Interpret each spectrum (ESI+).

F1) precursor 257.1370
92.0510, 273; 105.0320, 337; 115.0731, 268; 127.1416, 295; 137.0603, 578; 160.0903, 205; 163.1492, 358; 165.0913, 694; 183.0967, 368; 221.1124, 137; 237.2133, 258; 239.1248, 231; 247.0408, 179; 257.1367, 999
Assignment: Ion formula probably C13H21O5+. This scan alone may not settle the call. Elutes at 2.3 min.

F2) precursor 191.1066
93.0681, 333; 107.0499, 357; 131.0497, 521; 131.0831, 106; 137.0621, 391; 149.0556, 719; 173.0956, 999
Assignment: Losses from the precursor: H2O to 173.0956. By mass alone: 107.0499 C7H7O+. Elutes at 2.5 min.

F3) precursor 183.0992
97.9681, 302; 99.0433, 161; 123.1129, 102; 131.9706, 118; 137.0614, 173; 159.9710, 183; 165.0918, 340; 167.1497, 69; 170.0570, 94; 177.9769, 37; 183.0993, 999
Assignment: Reads as inorganic or metal-containing ion. This scan alone may not settle the call. Elutes at 2.7 min.

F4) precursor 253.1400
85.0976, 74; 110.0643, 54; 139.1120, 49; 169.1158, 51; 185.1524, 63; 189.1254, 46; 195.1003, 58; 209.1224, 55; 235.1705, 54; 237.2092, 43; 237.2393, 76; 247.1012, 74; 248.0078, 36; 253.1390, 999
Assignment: Ion formula probably C12H22NaO4+. This scan alone may not settle the call. Elutes at 3.1 min.

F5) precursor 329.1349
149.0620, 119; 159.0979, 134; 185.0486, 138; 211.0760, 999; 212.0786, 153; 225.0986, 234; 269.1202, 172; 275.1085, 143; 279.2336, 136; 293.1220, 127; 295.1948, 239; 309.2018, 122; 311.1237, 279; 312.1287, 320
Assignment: Ion formula probably C17H22NaO5+. Some main peaks are unassigned, so the spectrum may be mixed. Elutes at 3.2 min.

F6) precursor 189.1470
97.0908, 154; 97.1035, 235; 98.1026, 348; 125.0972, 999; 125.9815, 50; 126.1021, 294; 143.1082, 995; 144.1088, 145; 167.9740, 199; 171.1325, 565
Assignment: Ion formula probably C10H21O3+. This scan alone may not settle the call. Some main peaks are unassigned, so the spectrum may be mixed. Elutes at 4.0 min.

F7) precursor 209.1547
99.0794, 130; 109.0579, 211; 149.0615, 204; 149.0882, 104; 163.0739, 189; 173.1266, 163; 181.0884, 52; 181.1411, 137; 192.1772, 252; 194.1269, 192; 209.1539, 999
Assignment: Ion formula probably C13H21O2+. This scan alone may not settle the call. Some main peaks are unassigned, so the spectrum may be mixed. Elutes at 4.8 min.

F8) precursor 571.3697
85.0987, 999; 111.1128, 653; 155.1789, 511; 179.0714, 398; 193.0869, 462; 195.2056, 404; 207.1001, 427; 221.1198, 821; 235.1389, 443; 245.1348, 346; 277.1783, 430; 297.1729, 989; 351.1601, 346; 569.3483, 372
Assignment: By mass alone: 155.1789 C11H23+. Elutes at 4.9 min.

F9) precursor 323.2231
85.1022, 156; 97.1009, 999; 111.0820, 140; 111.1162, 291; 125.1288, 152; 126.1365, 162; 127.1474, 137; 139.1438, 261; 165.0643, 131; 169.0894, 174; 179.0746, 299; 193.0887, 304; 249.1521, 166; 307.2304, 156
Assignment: By mass alone: 127.1474 C9H19+, 111.1162 C8H15+, 97.1009 C7H13+, 85.1022 C6H13+. Candidate ion formulas, none certain: C20H27N4+, score 0.25. Elutes at 5.2 min.

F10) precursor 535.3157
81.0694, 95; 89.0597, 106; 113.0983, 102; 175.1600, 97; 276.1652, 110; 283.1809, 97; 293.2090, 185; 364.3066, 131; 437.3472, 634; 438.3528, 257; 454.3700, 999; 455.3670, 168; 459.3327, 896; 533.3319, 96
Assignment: By mass alone: 89.0597 C4H9O2+, 81.0694 C6H9+. Elutes at 5.6 min.

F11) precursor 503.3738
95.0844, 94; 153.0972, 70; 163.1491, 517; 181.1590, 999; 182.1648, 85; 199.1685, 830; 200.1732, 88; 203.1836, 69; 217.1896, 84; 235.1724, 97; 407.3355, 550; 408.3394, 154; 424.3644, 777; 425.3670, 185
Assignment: Ion formula probably C31H51O5+. Elutes at 5.8 min.

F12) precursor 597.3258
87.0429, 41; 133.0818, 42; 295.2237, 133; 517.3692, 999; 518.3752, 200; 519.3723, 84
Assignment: Ion C26H54NaO11S+, likely [M+Na]+ of C26H54O11S; structure open. Another ion of the same compound would help confirm this. Elutes at 6.0 min.
Peaks: 517.3692: C26H54NaO8+ (loss of SO3) | 87.0429: C4H7O2+

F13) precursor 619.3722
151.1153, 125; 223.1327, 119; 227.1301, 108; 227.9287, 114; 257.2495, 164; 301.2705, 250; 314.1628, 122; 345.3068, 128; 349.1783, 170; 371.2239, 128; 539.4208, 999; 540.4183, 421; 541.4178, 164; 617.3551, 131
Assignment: Ion formula probably C28H59O12S+. Another ion of the same compound would help confirm this. Some main peaks are unassigned, so the spectrum may be mixed. Elutes at 6.0 min.

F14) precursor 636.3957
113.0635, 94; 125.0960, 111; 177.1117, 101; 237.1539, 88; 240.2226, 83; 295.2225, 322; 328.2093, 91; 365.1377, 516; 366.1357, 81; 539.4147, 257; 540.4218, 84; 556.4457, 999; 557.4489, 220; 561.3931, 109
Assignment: Ion formula probably C28H62NO12S+. This scan alone may not settle the call. Elutes at 6.0 min.

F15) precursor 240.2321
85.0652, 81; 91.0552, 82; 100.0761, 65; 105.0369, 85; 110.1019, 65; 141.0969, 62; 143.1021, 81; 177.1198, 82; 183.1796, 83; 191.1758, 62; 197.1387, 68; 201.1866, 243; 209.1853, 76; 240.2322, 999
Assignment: Ion formula probably C15H30NO+. This scan alone may not settle the call. Elutes at 6.2 min.

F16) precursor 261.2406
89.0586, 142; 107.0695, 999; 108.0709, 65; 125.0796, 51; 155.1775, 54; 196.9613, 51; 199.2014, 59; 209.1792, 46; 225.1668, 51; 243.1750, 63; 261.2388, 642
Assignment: By mass alone: 107.0695 C4H11O3+, 89.0586 C4H9O2+. Candidate ion formulas, none certain: C15H33O3+, score 0.33. Elutes at 6.3 min.

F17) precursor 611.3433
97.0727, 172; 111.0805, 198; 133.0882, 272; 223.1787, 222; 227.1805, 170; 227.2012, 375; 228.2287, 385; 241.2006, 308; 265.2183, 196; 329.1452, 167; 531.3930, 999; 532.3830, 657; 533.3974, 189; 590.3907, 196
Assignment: Ion formula probably C27H56NaO11S+. This scan alone may not settle the call. Elutes at 6.4 min.

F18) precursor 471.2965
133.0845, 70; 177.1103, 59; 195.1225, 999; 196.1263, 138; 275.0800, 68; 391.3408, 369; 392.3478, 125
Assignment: Tentatively CCCCCCCCCCCCCCOCCOCCOCCOCCOS(=O)(=O)O or a related isomer (C22H46O8S, [M+H]+). Likely class: Organic sulfuric acids and derivatives. Elutes at 6.5 min.
Ranked candidates for C22H46O8S [M+H]+: CCCCCCCCCCCCCCOCCOCCOCCOCCOS(=O)(=O)O: 0.62 | not listed: 0.38
Peaks: 391.3408: C22H47O5+ (loss of SO3) | 275.0800: C8H19O8S+ | 195.1225: C8H19O5+ | 177.1103: C8H17O4+ | 133.0845: C6H13O3+

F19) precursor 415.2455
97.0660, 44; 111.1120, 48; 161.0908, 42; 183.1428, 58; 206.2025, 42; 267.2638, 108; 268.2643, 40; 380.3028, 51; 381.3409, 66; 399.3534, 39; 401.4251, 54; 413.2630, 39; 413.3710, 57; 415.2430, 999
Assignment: By mass alone: 161.0908 C6H13N2O3+. Elutes at 7.8 min.

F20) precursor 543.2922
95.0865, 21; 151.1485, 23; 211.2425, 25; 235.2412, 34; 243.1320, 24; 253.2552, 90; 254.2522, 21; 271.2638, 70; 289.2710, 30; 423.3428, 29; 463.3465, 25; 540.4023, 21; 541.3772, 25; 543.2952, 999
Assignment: By mass alone: 151.1485 C11H19+, 95.0865 C7H11+. Elutes at 7.8 min.

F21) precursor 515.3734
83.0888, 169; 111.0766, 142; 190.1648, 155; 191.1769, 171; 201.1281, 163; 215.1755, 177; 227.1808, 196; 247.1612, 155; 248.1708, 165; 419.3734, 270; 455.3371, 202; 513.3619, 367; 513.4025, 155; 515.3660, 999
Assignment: Unknown. Elutes at 7.9 min.

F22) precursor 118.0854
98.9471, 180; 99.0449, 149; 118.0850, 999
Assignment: The ion is C5H12NO2+. Elutes at 8.0 min.

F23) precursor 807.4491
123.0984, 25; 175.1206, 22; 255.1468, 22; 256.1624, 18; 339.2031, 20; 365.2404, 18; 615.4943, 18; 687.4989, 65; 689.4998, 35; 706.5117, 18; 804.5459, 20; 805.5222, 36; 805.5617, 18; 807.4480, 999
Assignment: Not annotated. Elutes at 8.1 min.

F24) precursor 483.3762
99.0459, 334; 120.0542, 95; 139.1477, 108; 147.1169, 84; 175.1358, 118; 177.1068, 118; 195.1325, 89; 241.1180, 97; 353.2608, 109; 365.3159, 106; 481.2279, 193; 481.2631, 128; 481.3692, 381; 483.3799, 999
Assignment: By mass alone: 147.1169 C11H15+, 139.1477 C10H19+. Elutes at 8.4 min.

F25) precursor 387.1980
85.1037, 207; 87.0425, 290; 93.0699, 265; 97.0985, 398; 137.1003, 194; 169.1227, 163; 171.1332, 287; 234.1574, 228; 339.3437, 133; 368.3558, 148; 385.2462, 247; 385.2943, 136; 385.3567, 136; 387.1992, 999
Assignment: By mass alone: 169.1227 C10H17O2+, 93.0699 C7H9+, 87.0425 C4H7O2+. Elutes at 8.9 min.

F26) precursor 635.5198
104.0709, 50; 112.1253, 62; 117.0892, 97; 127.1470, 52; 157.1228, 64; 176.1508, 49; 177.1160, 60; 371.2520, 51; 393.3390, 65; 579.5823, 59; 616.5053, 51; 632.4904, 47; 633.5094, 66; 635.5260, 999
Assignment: By mass alone: 157.1228 C9H17O2+, 127.1470 C9H19+, 104.0709 C4H10NO2+. Elutes at 9.5 min.

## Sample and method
Sample origin: Homo sapiens
Instrument: maXis
Preparation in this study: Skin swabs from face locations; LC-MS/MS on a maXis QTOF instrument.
Material: facial skin swab
Time: day 1, 24 hours after first use
Treatment: Colgate facial cleanser
Title: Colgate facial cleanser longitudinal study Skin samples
